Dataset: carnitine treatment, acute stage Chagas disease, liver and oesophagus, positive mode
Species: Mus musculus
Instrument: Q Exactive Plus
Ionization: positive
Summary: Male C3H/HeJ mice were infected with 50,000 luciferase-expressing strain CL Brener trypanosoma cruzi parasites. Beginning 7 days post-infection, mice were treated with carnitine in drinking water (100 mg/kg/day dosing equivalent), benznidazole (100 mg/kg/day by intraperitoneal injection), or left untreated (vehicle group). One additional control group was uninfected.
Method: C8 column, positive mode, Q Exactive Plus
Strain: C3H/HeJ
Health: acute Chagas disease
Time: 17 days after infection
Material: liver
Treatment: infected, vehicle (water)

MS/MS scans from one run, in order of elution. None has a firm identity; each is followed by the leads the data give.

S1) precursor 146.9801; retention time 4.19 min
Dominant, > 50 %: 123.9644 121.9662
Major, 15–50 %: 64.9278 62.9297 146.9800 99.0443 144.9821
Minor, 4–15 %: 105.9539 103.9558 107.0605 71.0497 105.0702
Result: Likely inorganic or metal-containing ion. Confidence 0.80.

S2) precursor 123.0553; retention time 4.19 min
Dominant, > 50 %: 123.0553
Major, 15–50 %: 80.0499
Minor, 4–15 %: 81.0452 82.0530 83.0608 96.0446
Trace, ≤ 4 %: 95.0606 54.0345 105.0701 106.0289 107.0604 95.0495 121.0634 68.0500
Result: Precursor loses HCN to 96.0446, CO to 95.0606, C2H2O to 81.0452, HNCO to 80.0499. [M+H]+ of C6H6N2O, probably Nicotinamide, NC(=O)c1cccnc1. Likely class: Pyridines and derivatives. Confidence 0.85.
Candidates for C6H6N2O [M+H]+, with the chance of each: Nicotinamide, NC(=O)c1cccnc1, p=85% | other, p=15%

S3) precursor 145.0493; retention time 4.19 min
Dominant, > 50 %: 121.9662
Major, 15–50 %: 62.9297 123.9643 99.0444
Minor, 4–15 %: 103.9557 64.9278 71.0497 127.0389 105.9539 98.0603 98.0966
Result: Precursor loses CH2O2 to 99.0444. The ion is C6H9O4+. Some main peaks are unassigned, so the spectrum may be mixed.

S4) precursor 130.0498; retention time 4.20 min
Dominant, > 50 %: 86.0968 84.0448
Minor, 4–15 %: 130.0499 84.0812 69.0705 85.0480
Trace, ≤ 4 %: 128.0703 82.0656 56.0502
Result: Precursor loses CH2O2 to 84.0448. The ion is C5H8NO3+.

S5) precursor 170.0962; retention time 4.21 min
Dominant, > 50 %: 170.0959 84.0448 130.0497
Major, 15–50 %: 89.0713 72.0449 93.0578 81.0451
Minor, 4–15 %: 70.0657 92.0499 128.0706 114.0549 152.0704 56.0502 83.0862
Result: Precursor loses C6H6 to 92.0499. The ion is C12H12N+. Some main peaks are unassigned, so the spectrum may be mixed.

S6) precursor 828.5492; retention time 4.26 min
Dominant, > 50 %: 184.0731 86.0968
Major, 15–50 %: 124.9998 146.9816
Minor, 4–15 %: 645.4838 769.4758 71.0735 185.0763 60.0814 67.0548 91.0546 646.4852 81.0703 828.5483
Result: Tentative composition C46H80NNaO8P+. Likely class: Glycerophospholipids. Confidence 0.85.

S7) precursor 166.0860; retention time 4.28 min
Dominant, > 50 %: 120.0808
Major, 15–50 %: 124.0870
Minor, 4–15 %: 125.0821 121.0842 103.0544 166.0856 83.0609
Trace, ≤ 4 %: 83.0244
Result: Precursor loses CH2O2 to 120.0808. [M+H]+ of C9H11NO2, probably Phenylalanine, NC(Cc1ccccc1)C(=O)O. Likely class: Carboxylic acids and derivatives. Confidence 0.89.
Candidates for C9H11NO2 [M+H]+, with the chance of each: Phenylalanine, NC(Cc1ccccc1)C(=O)O, p=89% | other, p=11%

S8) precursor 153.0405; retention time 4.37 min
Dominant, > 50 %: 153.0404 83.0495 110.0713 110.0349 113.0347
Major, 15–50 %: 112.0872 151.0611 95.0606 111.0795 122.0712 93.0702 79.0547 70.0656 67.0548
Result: Precursor loses HNCO to 110.0349. Small ions: 110.0349 C4H4N3O+, 83.0495 C5H7O+. No confident formula. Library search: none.

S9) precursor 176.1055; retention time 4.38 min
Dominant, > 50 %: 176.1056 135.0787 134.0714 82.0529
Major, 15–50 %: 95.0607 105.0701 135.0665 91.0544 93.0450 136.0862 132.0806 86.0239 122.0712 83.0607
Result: Small ions: 134.0714 C7H8N3+, 105.0701 C8H9+, 91.0544 C7H7+. No confident formula. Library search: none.

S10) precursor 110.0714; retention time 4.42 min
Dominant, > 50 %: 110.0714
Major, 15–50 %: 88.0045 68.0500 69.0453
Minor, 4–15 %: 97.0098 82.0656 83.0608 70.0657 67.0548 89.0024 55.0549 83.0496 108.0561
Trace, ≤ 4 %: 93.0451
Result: Precursor loses NH3 to 93.0451, HCN to 83.0608. The ion is C5H8N3+.

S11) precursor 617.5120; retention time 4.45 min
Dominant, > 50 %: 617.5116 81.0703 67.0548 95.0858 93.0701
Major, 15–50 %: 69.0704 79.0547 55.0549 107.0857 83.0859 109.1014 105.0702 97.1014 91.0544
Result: Tentative composition C39H69O5+.

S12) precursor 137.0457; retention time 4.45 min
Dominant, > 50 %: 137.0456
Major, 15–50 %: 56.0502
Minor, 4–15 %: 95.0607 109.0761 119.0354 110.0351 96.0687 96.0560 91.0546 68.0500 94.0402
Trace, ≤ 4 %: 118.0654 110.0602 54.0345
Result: Precursor loses H2O to 119.0354, HCN to 110.0351, HNCO to 94.0402. Likely formula C5H4N4O ([M+H]+, ion C5H5N4O+).

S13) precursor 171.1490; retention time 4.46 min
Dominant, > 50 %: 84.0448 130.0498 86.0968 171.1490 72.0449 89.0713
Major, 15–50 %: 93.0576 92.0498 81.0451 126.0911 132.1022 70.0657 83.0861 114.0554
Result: Precursor loses C2H7N to 126.0911. Tentative composition C9H19N2O+. Confidence 0.57.

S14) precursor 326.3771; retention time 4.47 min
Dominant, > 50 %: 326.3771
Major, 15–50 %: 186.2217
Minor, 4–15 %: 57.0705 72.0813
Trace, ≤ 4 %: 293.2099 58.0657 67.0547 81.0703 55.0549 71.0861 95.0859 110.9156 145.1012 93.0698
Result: Likely Didecyl-dimethylammonium, CCCCCCCCCC[N+](C)(C)CCCCCCCCCC or a close isomer (C22H48N, [M]+). Likely class: Organonitrogen compounds. Confidence 0.89.
Candidates for C22H48N [M]+, with the chance of each: Didecyl-dimethylammonium, CCCCCCCCCC[N+](C)(C)CCCCCCCCCC, p=89% | other, p=11%

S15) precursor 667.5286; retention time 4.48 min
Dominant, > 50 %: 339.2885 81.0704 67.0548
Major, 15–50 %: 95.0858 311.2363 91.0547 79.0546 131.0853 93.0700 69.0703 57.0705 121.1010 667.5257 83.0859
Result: Tentative composition C41H72NaO5+. The call may need more than this one scan. Confidence 0.62.
